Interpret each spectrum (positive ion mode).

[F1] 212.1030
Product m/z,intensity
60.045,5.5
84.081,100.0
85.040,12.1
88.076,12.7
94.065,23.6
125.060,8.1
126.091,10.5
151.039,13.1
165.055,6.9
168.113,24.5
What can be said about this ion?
Small ions: 168.113 C8H14N3O+, 94.065 C6H8N+, 88.076 C4H10NO+, 85.040 C3H5N2O+, 84.081 C5H10N+, 60.045 C2H6NO+. Possible markers: 84.081 (lysine or pipecolate immonium). Retention 1.1 min.

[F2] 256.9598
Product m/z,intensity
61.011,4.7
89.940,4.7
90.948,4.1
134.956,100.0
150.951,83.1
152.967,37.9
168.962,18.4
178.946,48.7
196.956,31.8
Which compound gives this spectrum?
Reads as inorganic or metal-containing ion. Confidence 0.80. Retention 1.1 min.

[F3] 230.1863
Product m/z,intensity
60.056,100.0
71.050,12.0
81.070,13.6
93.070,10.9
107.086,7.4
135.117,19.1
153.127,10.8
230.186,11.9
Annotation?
Small ions: 107.086 C8H11+, 81.070 C6H9+, 71.050 C4H7O+. Retention 1.2 min.

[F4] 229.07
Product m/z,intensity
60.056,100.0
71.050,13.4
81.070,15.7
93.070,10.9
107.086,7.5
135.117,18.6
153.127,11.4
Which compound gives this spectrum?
Small ions: 93.070 C7H9+, 81.070 C6H9+, 71.050 C4H7O+. Retention 1.2 min.

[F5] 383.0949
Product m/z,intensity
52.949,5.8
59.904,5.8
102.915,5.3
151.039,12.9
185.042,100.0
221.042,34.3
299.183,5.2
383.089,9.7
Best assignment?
Unknown. Retention 1.2 min.

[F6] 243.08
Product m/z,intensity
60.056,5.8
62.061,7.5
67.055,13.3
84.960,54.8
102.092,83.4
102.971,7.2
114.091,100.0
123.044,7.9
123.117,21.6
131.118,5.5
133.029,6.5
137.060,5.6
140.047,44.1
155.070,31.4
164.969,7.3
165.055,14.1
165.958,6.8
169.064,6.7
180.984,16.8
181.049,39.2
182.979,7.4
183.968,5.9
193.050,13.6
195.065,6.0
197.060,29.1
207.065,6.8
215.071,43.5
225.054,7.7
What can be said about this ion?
Small ions: 123.044 C7H7O2+, 114.091 C6H12NO+, 102.092 C5H12NO+, 67.055 C5H7+, 62.061 C2H8NO+. Retention 1.2 min.

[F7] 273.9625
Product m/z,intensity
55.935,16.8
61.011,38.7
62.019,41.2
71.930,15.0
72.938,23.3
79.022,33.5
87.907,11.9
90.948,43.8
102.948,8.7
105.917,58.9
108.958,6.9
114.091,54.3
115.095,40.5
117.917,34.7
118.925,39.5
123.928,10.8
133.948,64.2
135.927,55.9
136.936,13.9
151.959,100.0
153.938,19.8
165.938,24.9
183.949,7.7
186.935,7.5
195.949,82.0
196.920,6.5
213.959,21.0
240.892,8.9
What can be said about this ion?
Reads as inorganic or metal-containing ion. Confidence 0.80. Retention 1.2 min.

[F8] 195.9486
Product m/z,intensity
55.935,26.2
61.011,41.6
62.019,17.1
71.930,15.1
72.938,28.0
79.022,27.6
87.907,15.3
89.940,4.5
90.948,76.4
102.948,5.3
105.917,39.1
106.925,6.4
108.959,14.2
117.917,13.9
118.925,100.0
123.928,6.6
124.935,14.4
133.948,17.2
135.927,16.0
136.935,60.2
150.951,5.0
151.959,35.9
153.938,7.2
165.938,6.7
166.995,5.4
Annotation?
Reads as inorganic or metal-containing ion. Confidence 0.80. Retention 1.2 min.

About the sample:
Organism: Euphorbiaceae
Mass spectrometer: Q-Exactive Plus
Preparation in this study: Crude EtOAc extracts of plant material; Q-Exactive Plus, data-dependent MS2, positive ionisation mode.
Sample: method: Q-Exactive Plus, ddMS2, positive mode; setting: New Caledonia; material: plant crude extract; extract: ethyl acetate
Project: New Caledonian Euphorbiaceae part1
